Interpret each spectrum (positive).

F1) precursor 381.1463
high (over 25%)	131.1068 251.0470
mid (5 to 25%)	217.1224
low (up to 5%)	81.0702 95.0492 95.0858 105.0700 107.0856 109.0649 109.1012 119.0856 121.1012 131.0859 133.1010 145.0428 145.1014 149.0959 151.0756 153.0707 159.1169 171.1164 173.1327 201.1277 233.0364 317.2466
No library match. Candidate ion formulas, none certain: C19H26O6P+, score 0.26. Low-mass fragments fit 131.1068 C7H15O2+. RT 592 s.

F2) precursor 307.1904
high (over 25%)	163.0755 [C10H11O2+] 289.1802 [C18H25O3+]
mid (5 to 25%)	79.0545 [C6H7+] 81.0701 [C6H9+] 93.0699 [C7H9+] 95.0857 [C7H11+] 97.1013 [C7H13+] 107.0856 [C8H11+] 109.1013 [C8H13+] 125.0962 [C8H13O+] 135.0805 [C9H11O+] 137.0962 [C9H13O+] 149.0959 [C10H13O+] 153.0910 [C9H13O2+] 171.1019 [C9H15O3+] 175.1121 [C12H15O+] 189.1122 [C9H17O4+] 233.1540 [C15H21O2+] 261.1850 [C17H25O2+] 289.2141 307.1904 [C18H27O4+ precursor]
low (up to 5%)	83.0856 [C6H11+] 121.1012 [C9H13+] 123.1170 149.0599 [C9H9O2+] 191.1066 [C12H15O2+] 219.1378 229.1586
Tentatively the lipid FA 18:5;O2 (C18H26O4, [M+H]+). Estimated probability 0.57. RT 594 s.

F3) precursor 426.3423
high (over 25%)	89.0598 [C4H9O2+] 133.0860 [C6H13O3+]
mid (5 to 25%)	85.1013 [C6H13+] 177.1123 [C8H17O4+] 187.1118 [C13H15O+] 215.2011 [C13H27O2+] 245.1542 283.1752 [C12H27O7+] 390.2979 408.2621 409.3160 [C21H45O7+]
low (up to 5%)	81.0701 83.0858 87.0441 93.0700 95.0493 95.0854 107.0856 [C8H11+] 109.1013 119.0854 123.1167 127.1482 145.1016 151.0752 195.1233 202.1351 239.1488 259.2270
Tentatively CCCCCCCCCOCCOCCOCCOCCOCCOCCO (C21H44O7, [M+NH4]+). Estimated probability 0.63. RT 595 s.
Chance of each structure for C21H44O7 [M+NH4]+: CCCCCCCCCOCCOCCOCCOCCOCCOCCO 0.63 | not listed 0.37

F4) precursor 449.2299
high (over 25%)	89.0598 [C4H9O2+] 131.1067 [C7H15O2+] 145.1224 [C8H17O2+] 319.1308 [C14H24O6P+]
mid (5 to 25%)	81.0700 [C6H9+] 93.0699 [C7H9+] 95.0855 [C7H11+] 101.0964 [C6H13O+] 107.0858 [C8H11+] 121.1007 [C9H13+] 143.0704 [C7H11O3+] 175.0156 [C6H8O4P+] 201.0317 [C8H10O4P+] 263.0676 [C10H16O6P+] 367.2461
low (up to 5%)	79.0544 83.0493 [C5H7O+] 97.0648 105.0699 109.0650 [C7H9O+] 109.1012 119.0855 [C9H11+] 125.0598 131.0857 [C10H11+] 133.1011 [C10H13+] 149.0963 321.2034 350.3046
C21H38O8P+; most likely C21H37O8P as [M+H]+. No structure assigned. Estimated probability 0.85. RT 597 s.
Chance of each structure for C21H37O8P [M+H]+: CCCCOCCOCCOP(=O)(OCCOCCOCCC)Oc1ccccc1 (in silico) 0.21 | not listed 0.79

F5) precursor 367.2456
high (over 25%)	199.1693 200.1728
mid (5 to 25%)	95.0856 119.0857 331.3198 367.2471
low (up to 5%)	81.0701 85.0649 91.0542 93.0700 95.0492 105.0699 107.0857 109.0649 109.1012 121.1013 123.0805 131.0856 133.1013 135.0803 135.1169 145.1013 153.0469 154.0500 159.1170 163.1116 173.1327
Ion formula probably C19H36NaO5+. This ion alone may not settle the call. RT 598 s.

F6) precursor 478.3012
high (over 25%)	97.1013 [C7H13+] 107.0856 [C8H11+] 125.0962 [C8H13O+] 135.0806 [C9H11O+] 203.1275 [C10H19O4+] 227.1272 [C12H19O4+] 259.1543 [C13H23O5+] 443.2650 [C23H39O8+]
mid (5 to 25%)	79.0544 [C6H7+] 81.0699 [C6H9+] 83.0859 [C6H11+] 91.0543 [C7H7+] 93.0700 [C7H9+] 95.0856 [C7H11+] 97.0650 [C6H9O+] 109.0649 [C7H9O+] 109.1014 [C8H13+] 111.0804 [C7H11O+] 113.0597 [C6H9O2+] 119.0855 [C9H11+] 121.1010 [C9H13+] 131.0858 [C10H11+] 133.1011 [C10H13+] 135.1170 [C10H15+] 145.1008 [C11H13+] 149.0962 [C10H13O+] 153.0912 [C9H13O2+] 189.1124 [C9H17O4+]
Ion formula probably C23H44NO9+. RT 599 s.

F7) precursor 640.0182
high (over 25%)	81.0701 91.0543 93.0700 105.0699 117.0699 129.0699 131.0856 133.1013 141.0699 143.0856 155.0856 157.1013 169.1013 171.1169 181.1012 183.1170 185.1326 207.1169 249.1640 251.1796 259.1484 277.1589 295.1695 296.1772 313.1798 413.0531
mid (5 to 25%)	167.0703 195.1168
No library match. No formula scored well. Low-mass fragments fit 171.1169 C13H15+, 169.1013 C13H13+, 157.1013 C12H13+, 155.0856 C12H11+, 143.0856 C11H11+, 141.0699 C11H9+, 133.1013 C10H13+, 131.0856 C10H11+, 129.0699 C10H9+, 117.0699 C9H9+, 105.0699 C8H9+, 93.0700 C7H9+, 91.0543 C7H7+, 81.0701 C6H9+. Possible markers: 91.0543 (benzyl or tropylium). RT 599 s.

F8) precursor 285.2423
high (over 25%)	95.0856 [C7H11+] 285.2419 [C17H33O3+ precursor]
mid (5 to 25%)	81.0701 [C6H9+] 83.0857 [C6H11+] 85.0650 [C5H9O+] 85.1014 [C6H13+] 97.1013 [C7H13+] 109.1014 [C8H13+] 111.1170 [C8H15+] 123.1169 [C9H15+] 211.2059 [C14H27O+] 225.1278 229.2165 [C14H29O2+] 268.2354
low (up to 5%)	89.0599 93.0701 [C7H9+] 103.0754 [C5H11O2+] 107.0857 [C8H11+] 119.0853 [C9H11+] 121.1012 [C9H13+] 123.0805 [C8H11O+] 133.1013 [C10H13+] 137.1326 [C10H17+] 147.1172 [C11H15+] 151.0756 235.1696 240.2316 267.1740
Tentatively the lipid MG 14:0 (C17H34O4, [M+H-H2O]+). Estimated probability 0.66. RT 600 s.

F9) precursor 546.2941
high (over 25%)	285.2425 [C17H33O3+]
mid (5 to 25%)	81.0700 [C6H9+] 85.1013 [C6H13+] 95.0855 [C7H11+] 97.1012 [C7H13+] 109.1012 [C8H13+] 111.1169 [C8H15+] 123.1168 [C9H15+] 211.2057 [C14H27O+] 229.2163 [C14H29O2+] 303.2531 [C17H35O4+]
low (up to 5%)	83.0856 137.1325 191.0009
Tentatively the lipid SQMG 14:0 (C23H44O11S, [M+NH4]+). Estimated probability 0.67. RT 600 s.

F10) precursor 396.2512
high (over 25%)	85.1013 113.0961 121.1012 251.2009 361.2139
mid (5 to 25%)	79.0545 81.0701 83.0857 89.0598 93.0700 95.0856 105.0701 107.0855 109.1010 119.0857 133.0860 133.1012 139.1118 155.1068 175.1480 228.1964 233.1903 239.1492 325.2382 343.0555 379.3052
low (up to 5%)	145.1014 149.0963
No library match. Candidate ion formulas, none certain: C18H39NO6P+, score 0.68. Top candidate: [M+H]+ of C18H38NO6P. Assuming C18H39NO6P+: assigned ions: 361.2139 C18H34O5P+, 251.2009 C16H27O2+, 233.1903 C16H25O+, 228.1964 C13H26NO2+, 175.1480 C13H19+, 155.1068 C9H15O2+, 149.0963 C10H13O+, 145.1014 C11H13+, 139.1118 C9H15O+, 133.1012 C10H13+, 133.0860 C6H13O3+, 121.1012 C9H13+, 119.0857 C9H11+, 113.0961 C7H13O+, 109.1010 C8H13+, 107.0855 C8H11+, 105.0701 C8H9+, 95.0856 C7H11+, 93.0700 C7H9+, 89.0598 C4H9O2+, 85.1013 C6H13+, 83.0857 C6H11+, 81.0701 C6H9+, 79.0545 C6H7+. Precursor loses H2O + NH3 to 361.2139. RT 601 s.

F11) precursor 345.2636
high (over 25%)	81.0701 [C6H9+] 83.0493 [C5H7O+] 85.1014 [C6H13+] 93.0701 [C7H9+] 95.0856 [C7H11+] 105.0698 [C8H9+] 107.0856 [C8H11+] 109.1013 [C8H13+] 113.0962 [C7H13O+] 119.0857 [C9H11+] 121.1011 [C9H13+] 139.1118 [C9H15O+] 147.1166 [C11H15+] 149.0961 [C10H13O+] 157.1011 [C12H13+] 161.0960 [C11H13O+] 165.1275 [C11H17O+] 180.9649 185.0965 203.1068 208.9595 277.2166 [C18H29O2+] 295.2271 [C18H31O3+] 299.0434 309.2428 [C19H33O3+] 317.0540
mid (5 to 25%)	133.1012 [C10H13+] 193.1227
C19H37O5+; most likely C19H36O5 as [M+H]+. No structure assigned. Estimated probability 0.74. RT 601 s.

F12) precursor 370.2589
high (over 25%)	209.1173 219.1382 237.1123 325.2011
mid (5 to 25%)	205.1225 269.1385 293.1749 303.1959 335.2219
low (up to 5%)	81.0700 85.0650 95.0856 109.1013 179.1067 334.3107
C20H36NO5+; most likely C20H32O5 as [M+NH4]+. No structure assigned. Much of the strong signal is not assigned to this ion. RT 602 s.

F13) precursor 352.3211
high (over 25%)	81.0701 [C6H9+] 85.1013 [C6H13+] 89.0598 95.0856 [C7H11+] 109.1013 [C8H13+] 133.0860 195.1228 233.1538 335.2846
mid (5 to 25%)	79.0545 [C6H7+] 83.0857 [C6H11+] 93.0700 [C7H9+] 97.1012 [C7H13+] 107.0703 107.0856 [C8H11+] 119.0856 [C9H11+] 121.1013 [C9H13+] 123.1168 [C9H15+] 127.1120 [C8H15O+] 135.1169 [C10H15+] 137.1324 [C10H17+] 149.1326 [C11H17+] 151.0967 159.1169 [C12H15+] 177.1127 317.2127 317.2840 [C22H37O+] 352.3227 [C22H42NO2+ precursor]
C22H42NO2+; most likely C22H38O2 as [M+NH4]+. No structure assigned. Estimated probability 0.89. RT 605 s.

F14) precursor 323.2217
high (over 25%)	149.0963 [C10H13O+] 291.1954 [C18H27O3+] 323.2201 [C19H31O4+ precursor]
mid (5 to 25%)	93.0700 [C7H9+] 95.0855 [C7H11+] 107.0856 [C8H11+] 109.1012 [C8H13+] 119.0856 [C9H11+] 121.1012 [C9H13+] 137.0962 [C9H13O+] 155.1067 [C9H15O2+] 163.1118 [C11H15O+] 165.0912 [C10H13O2+] 173.1176 [C9H17O3+] 181.1224 [C11H17O2+] 191.1431 [C13H19O+] 195.0994 263.1645 [C16H23O3+] 291.1611
low (up to 5%)	79.0544 81.0701 105.0699 109.0649 133.1012 135.0803 151.1119 153.1274 [C10H17O+] 273.1854
Tentatively the lipid FA 18:4;O2 methyl ester (C19H30O4, [M+H]+). Estimated probability 0.55. RT 606 s.

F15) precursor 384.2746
high (over 25%)	81.0702 [C6H9+] 83.0858 [C6H11+] 85.1014 [C6H13+] 93.0700 [C7H9+] 95.0855 [C7H11+] 107.0856 [C8H11+] 109.1013 [C8H13+] 123.1171 [C9H15+] 316.1865 331.2626 349.2745
mid (5 to 25%)	97.1012 [C7H13+] 105.0698 [C8H9+] 119.0859 [C9H11+] 121.1014 [C9H13+] 131.0853 [C10H11+] 133.1013 [C10H13+] 135.1168 [C10H15+] 147.1170 [C11H15+] 149.1325 [C11H17+] 173.1327 [C13H17+] 175.1484 [C13H19+] 313.2534 321.2429 [C20H33O3+] 321.2794 348.2891 366.3004 367.2844
Ion formula probably C21H38NO5+. Estimated probability 0.86. RT 606 s.

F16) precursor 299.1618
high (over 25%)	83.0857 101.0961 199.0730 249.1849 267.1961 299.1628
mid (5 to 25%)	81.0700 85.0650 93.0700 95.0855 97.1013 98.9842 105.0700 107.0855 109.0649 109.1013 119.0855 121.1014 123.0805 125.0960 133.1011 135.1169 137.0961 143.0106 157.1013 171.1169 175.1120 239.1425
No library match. No formula scored well. Low-mass fragments fit 171.1169 C13H15+, 157.1013 C12H13+, 137.0961 C9H13O+, 135.1169 C10H15+, 133.1011 C10H13+, 125.0960 C8H13O+, 123.0805 C8H11O+, 121.1014 C9H13+, 119.0855 C9H11+, 109.1013 C8H13+, 109.0649 C7H9O+, 107.0855 C8H11+, 105.0700 C8H9+, 101.0961 C6H13O+, 97.1013 C7H13+, 95.0855 C7H11+, 93.0700 C7H9+, 85.0650 C5H9O+, 83.0857 C6H11+, 81.0700 C6H9+. RT 607 s.

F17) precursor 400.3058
high (over 25%)	175.1482 [C13H19+] 210.1854 [C13H24NO+] 226.1803 [C13H24NO2+] 238.1803 [C14H24NO2+]
mid (5 to 25%)	81.0701 [C6H9+] 83.0857 [C6H11+] 93.0700 [C7H9+] 95.0856 [C7H11+] 97.1013 [C7H13+] 107.0856 [C8H11+] 109.1013 [C8H13+] 119.0857 [C9H11+] 121.1013 [C9H13+] 133.1012 [C10H13+] 147.1169 [C11H15+] 163.1483 [C12H19+] 177.1638 [C13H21+] 180.1747 [C12H22N+] 193.1587 [C13H21O+] 208.1697 [C13H22NO+] 212.2010 [C13H26NO+] 214.1803 [C12H24NO2+] 221.1538 240.1960 [C14H26NO2+] 256.1907 [C14H26NO3+] 257.1749 [C14H25O4+] 283.2634 [C18H35O2+] 364.2828
Ion formula probably C22H42NO5+. A better scan would help confirm this. Estimated probability 0.82. RT 607 s.

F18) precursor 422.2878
high (over 25%)	266.1728 [C13H25NNaO3+] 422.2879 [C22H41NNaO5+ precursor]
mid (5 to 25%)	234.1830 [C13H25NNaO+] 278.1728 [C14H25NNaO3+] 349.0967
low (up to 5%)	81.0700 [C6H9+] 83.0492 83.0857 85.0649 93.0699 95.0858 [C7H11+] 105.0697 107.0856 109.0649 109.1014 [C8H13+] 119.0857 [C9H11+] 121.1015 123.1167 133.1011 [C10H13+] 135.1167 147.1171 149.1327 175.0160 250.1412 264.1573 280.1885 [C14H27NNaO3+] 293.0337 405.1606
Ion formula probably C22H41NNaO5+. Estimated probability 0.56. RT 608 s.

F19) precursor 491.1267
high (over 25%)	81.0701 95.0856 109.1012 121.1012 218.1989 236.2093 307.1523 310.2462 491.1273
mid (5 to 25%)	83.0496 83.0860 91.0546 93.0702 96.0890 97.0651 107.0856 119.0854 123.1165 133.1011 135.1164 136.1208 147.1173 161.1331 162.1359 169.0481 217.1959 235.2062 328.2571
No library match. No formula scored well. Low-mass fragments fit 161.1331 C12H17+, 147.1173 C11H15+, 133.1011 C10H13+, 123.1165 C9H15+, 121.1012 C9H13+, 119.0854 C9H11+, 109.1012 C8H13+, 107.0856 C8H11+, 97.0651 C6H9O+, 95.0856 C7H11+, 93.0702 C7H9+, 91.0546 C7H7+, 83.0860 C6H11+, 83.0496 C5H7O+, 81.0701 C6H9+. Possible markers: 91.0546 (benzyl or tropylium). RT 608 s.

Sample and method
Source given for the study: Ocean Environmental Samples
MS platform: Q Exactive
Method: Q Exactive LC-MS
Project: 220420 PlumesBlooms EnvMetabOrbi
